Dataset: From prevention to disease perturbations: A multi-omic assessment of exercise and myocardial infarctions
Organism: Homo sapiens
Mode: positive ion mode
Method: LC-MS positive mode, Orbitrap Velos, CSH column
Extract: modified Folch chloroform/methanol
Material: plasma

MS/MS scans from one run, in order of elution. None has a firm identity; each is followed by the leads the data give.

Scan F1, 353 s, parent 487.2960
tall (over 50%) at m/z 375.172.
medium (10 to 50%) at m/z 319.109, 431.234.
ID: Tentatively CC(C)(C)c1cc2c(c(C(C)(C)C)c1)OP(=O)(O)Oc1c(cc(C(C)(C)C)cc1C(C)(C)C)C2 (C29H43O4P, [M+H]+). Class: Organic phosphoric acids and derivatives. Confidence 0.54.
Assigned peaks: 431.234 = C25H36O4P+; 375.172 = C21H28O4P+; 319.109 = C17H20O4P+
Structure candidates for C29H43O4P [M+H]+, most likely first: CC(C)(C)c1cc2c(c(C(C)(C)C)c1)OP(=O)(O)Oc1c(cc(C(C)(C)C)cc1C(C)(C)C)C2 (54%); CC(C)(C)c1ccc2c(C(C)(C)C)c1Cc1c(C(C)(C)C)ccc(c1C(C)(C)C)OP(=O)(O)O2 (4%); COP1(=O)Oc2c(cc(C(C)(C)C)cc2C(C)(C)C)-c2cc(C(C)(C)C)cc(C(C)(C)C)c2O1 (4%); CC(C)(C)c1cc2c(c(C(C)(C)C)c1)Cc1c(cc(C(C)(C)C)cc1C(C)(C)C)OP(=O)(O)O2 (4%); something else (34%)

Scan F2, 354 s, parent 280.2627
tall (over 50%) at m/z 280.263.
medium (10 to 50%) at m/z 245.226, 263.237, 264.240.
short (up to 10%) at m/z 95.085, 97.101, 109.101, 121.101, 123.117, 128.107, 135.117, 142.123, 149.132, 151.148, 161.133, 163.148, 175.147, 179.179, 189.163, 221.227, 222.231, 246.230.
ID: Ion formula probably C18H34NO+. Confidence 0.60.
Assigned peaks: 280.263 = precursor; 263.237 = C18H31O+; 245.226 = C18H29+; 221.227 = C16H29+; 179.179 = C13H23+; 163.148 = C12H19+; 151.148 = C11H19+; 149.132 = C11H17+; 142.123 = C8H16NO+; 135.117 = C10H15+; 128.107 = C7H14NO+; 123.117 = C9H15+; 121.101 = C9H13+; 109.101 = C8H13+; 97.101 = C7H13+; 95.085 = C7H11+

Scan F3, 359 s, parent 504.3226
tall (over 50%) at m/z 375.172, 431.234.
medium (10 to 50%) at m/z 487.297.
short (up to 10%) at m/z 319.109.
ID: Ion formula probably C29H47NO4P+. Confidence 0.59.
Assigned peaks: 487.297 = C29H44O4P+; 431.234 = C25H36O4P+; 375.172 = C21H28O4P+; 319.109 = C17H20O4P+
Structure candidates for C29H43O4P [M+NH4]+, most likely first: CC(C)(C)c1cc2c(c(C(C)(C)C)c1)OP(=O)(O)Oc1c(cc(C(C)(C)C)cc1C(C)(C)C)C2 (47%); something else (53%)

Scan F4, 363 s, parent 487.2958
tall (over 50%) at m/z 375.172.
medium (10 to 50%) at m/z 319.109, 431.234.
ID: Tentatively CC(C)(C)c1cc2c(c(C(C)(C)C)c1)OP(=O)(O)Oc1c(cc(C(C)(C)C)cc1C(C)(C)C)C2 (C29H43O4P, [M+H]+). Confidence 0.54.
Assigned peaks: 431.234 = C25H36O4P+; 375.172 = C21H28O4P+; 319.109 = C17H20O4P+
Structure candidates for C29H43O4P [M+H]+, most likely first: CC(C)(C)c1cc2c(c(C(C)(C)C)c1)OP(=O)(O)Oc1c(cc(C(C)(C)C)cc1C(C)(C)C)C2 (54%); CC(C)(C)c1ccc2c(C(C)(C)C)c1Cc1c(C(C)(C)C)ccc(c1C(C)(C)C)OP(=O)(O)O2 (4%); COP1(=O)Oc2c(cc(C(C)(C)C)cc2C(C)(C)C)-c2cc(C(C)(C)C)cc(C(C)(C)C)c2O1 (4%); CC(C)(C)c1cc2c(c(C(C)(C)C)c1)Cc1c(cc(C(C)(C)C)cc1C(C)(C)C)OP(=O)(O)O2 (4%); something else (34%)

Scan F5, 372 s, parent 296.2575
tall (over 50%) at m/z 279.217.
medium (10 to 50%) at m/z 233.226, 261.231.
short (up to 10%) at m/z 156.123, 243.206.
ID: Ion formula probably C18H34NO2+.

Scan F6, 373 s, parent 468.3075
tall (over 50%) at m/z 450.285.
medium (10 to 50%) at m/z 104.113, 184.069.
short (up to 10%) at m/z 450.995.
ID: Ion formula probably C22H47NO7P+. Much of the strong signal is not assigned to this ion.

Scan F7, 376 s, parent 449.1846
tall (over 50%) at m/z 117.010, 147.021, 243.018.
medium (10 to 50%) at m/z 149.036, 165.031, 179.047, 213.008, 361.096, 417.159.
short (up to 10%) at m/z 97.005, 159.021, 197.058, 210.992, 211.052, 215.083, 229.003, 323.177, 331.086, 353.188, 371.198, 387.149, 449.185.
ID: Ion formula probably C20H35O7P2+. Confidence 0.58.
Assigned peaks: 449.185 = precursor; 417.159 = C19H31O6P2+; 387.149 = C18H29O5P2+; 361.096 = C15H23O6P2+; 353.188 = C19H30O4P+; 331.086 = C14H21O5P2+; 323.177 = C18H28O3P+; 243.018 = C6H13O6P2+; 215.083 = C10H16O3P+; 213.008 = C5H11O5P2+; 211.052 = C10H12O3P+; 210.992 = C5H9O5P2+; 179.047 = C6H12O4P+; 165.031 = C5H10O4P+; 159.021 = C6H8O3P+; 149.036 = C5H10O3P+; 147.021 = C5H8O3P+; 97.005 = CH6O3P+

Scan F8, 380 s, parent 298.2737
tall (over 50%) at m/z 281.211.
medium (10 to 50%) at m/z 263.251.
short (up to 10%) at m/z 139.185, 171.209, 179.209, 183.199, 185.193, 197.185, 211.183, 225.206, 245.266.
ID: Ion formula C18H36NO2+; adduct and structure open. A better scan would help confirm this. Much of the strong signal is not assigned to this ion.

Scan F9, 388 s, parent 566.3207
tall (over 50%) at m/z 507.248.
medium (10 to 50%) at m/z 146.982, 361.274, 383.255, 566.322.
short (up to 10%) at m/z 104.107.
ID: Probably LPC 20:4, C28H50NO7P, as [M+Na]+. Confidence 0.85.
Assigned peaks: 566.322 = precursor; 507.248 = C25H41NaO7P+; 361.274 = C23H37O3+; 146.982 = C2H5NaO4P+; 104.107 = C5H14NO+

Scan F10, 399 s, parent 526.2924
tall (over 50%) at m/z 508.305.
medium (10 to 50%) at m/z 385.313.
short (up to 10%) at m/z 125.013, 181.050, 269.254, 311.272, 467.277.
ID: Ion formula C27H45NO7P+; adduct and structure open. A better scan would help confirm this.

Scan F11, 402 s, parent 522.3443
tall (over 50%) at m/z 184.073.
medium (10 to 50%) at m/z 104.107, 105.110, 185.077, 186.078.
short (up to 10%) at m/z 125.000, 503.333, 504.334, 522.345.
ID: Tentatively the lipid LPC 18:2 (C26H50NO7P, [M+H]+). The selected precursor is its M+2 isotope peak. Confidence 0.59.

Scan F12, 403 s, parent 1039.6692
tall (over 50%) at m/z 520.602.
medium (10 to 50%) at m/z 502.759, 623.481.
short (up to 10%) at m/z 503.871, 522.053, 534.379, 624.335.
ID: Ion formula probably C52H101N2O14P2+. A better scan would help confirm this. Much of the strong signal is not assigned to this ion.

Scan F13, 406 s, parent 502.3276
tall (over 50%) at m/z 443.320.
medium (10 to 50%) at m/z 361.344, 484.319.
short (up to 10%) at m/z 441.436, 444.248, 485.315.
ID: Ion formula probably C26H49NO6P+. A better scan would help confirm this.

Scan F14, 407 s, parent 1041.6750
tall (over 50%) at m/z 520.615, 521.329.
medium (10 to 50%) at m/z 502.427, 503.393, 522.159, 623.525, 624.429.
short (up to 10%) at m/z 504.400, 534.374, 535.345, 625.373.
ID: Ion formula probably C52H101N2O14P2+. The selected precursor is its M+2 isotope peak.

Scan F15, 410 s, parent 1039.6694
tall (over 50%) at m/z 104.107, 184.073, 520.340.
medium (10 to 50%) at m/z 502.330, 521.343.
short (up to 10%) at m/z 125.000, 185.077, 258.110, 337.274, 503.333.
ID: Ion formula probably C52H101N2O14P2+. Confidence 0.84.
Assigned peaks: 184.073 = C5H15NO4P+; 104.107 = C5H14NO+
